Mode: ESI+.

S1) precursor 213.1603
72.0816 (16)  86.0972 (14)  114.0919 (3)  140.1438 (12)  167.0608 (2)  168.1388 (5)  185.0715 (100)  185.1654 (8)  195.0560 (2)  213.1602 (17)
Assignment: Best ion formula, uncertain: C11H21N2O2+. Possibly formed in the source. Retention 522 s.

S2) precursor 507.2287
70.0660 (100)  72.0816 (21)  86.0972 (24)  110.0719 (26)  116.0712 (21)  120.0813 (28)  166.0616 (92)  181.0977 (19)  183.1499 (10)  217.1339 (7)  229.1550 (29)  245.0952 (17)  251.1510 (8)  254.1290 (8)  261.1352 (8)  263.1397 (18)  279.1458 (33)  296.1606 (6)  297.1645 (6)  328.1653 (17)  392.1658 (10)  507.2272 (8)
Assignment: Low-mass fragments fit 120.0813 C8H10N+, 116.0712 C5H10NO2+, 110.0719 C5H8N3+, 86.0972 C5H12N+. Possible markers: 120.0813 (phenylalanine immonium), 110.0719 (histidine immonium), 86.0972 (leucine or isoleucine immonium). Formula: undetermined. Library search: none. Retention 523 s.

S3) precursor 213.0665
72.0816 (14)  86.0971 (12)  114.0919 (2)  140.1437 (10)  167.0606 (1)  168.1387 (5)  185.0715 (63) [C11H9N2O+ (loss of CO)]  185.1653 (9)  213.0664 (100) [C12H9N2O2+ precursor]
Assignment: Ion C12H9N2O2+, likely [M+H]+ of C12H8N2O2; structure open. This spectrum alone may not be enough to confirm it. Estimated probability 0.70. Retention 524 s.
Structure candidates for C12H8N2O2 [M+H]+, most likely first: 9H-pyrido[3,4-b]indole-3-carboxylic acid, O=C(O)c1cc2c(cn1)[nH]c1ccccc12, p=0.25 | 9H-Pyrido[3,4-b]indole-1-carboxylic acid, O=C(O)c1nccc2c1[nH]c1ccccc12, p=0.03 | not listed, p=0.72

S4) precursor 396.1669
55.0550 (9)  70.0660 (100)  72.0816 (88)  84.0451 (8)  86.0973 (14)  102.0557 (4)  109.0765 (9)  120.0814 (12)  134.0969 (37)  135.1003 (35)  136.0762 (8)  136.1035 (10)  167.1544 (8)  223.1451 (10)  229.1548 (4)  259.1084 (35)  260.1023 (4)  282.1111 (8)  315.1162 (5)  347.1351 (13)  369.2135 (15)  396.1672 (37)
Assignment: Low-mass fragments fit 167.1544 C10H19N2+, 136.0762 C8H10NO+, 134.0969 C9H12N+, 120.0814 C8H10N+, 109.0765 C6H9N2+, 84.0451 C4H6NO+. Formula: undetermined. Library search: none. Retention 530 s.

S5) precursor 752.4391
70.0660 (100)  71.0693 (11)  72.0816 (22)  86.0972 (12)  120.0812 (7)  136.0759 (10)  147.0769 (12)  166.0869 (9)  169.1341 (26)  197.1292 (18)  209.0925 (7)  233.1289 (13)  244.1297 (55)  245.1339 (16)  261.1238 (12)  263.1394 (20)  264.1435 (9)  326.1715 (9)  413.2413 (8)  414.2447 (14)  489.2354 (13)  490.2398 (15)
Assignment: Ion C35H59N8O10+, likely [M+H]+ of C35H58N8O10; structure open. The selected precursor is its M+1 isotope peak. Estimated probability 0.73. Retention 533 s.

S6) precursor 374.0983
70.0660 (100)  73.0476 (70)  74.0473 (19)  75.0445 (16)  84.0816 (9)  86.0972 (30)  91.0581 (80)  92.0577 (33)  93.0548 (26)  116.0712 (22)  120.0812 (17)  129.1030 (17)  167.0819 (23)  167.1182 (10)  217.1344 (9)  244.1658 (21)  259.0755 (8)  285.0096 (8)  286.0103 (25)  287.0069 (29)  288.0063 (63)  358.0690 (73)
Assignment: Low-mass fragments fit 167.1182 C9H15N2O+, 167.0819 C8H11N2O2+, 129.1030 C6H13N2O+, 120.0812 C8H10N+, 116.0712 C5H10NO2+, 93.0548 C3H9O3+, 86.0972 C5H12N+, 84.0816 C5H10N+, 75.0445 C3H7O2+. Possible markers: 120.0812 (phenylalanine immonium), 86.0972 (leucine or isoleucine immonium). Formula: undetermined. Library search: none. Retention 535 s.

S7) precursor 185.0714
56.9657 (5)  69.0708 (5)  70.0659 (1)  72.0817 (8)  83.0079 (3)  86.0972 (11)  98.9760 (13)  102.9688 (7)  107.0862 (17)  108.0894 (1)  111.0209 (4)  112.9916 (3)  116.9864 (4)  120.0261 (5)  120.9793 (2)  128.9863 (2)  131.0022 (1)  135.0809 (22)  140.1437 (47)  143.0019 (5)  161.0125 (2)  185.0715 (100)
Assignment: Low-mass fragments fit 135.0809 C9H11O+, 107.0862 C8H11+. Formula: undetermined. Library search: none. Retention 539 s.

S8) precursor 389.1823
60.0453 (4)  70.0660 (100) [C4H8N+]  82.0659 (6) [C5H8N+]  86.0972 (5) [C5H12N+]  109.0766 (80) [C6H9N2+]  116.0711 (3)  120.0814 (33) [C8H10N+]  132.0813 (6) [C9H10N+]  141.1026 (18) [C7H13N2O+]  166.0867 (18) [C9H12NO2+]  169.0978 (15) [C8H13N2O2+]  178.0869 (12) [C10H12NO2+]  179.0821 (4)  196.1084 (9) [C9H14N3O2+ (loss of C10H11NO3)]  197.0927 (33) [C9H13N2O3+ (loss of C10H12N2O2)]  219.1132 (3)  224.1035 (4)  247.1080 (3)  265.1188 (15) [C13H17N2O4+ (loss of C6H8N2O)]  316.1672 (5) [C17H22N3O3+ (loss of C2H3NO2)]  344.1614 (3)  362.1720 (68) [C18H24N3O5+ (loss of HCN)]
Assignment: Best ion formula, uncertain: C19H25N4O5+. Estimated probability 0.51. Retention 540 s.

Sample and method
Source: Pseudomonas fluorescens
MS platform: Q Exactive
Preparation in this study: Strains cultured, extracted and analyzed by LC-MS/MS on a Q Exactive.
Run details: strain: PgKB31
Study: Tiny Earth JGI strains Batch 1
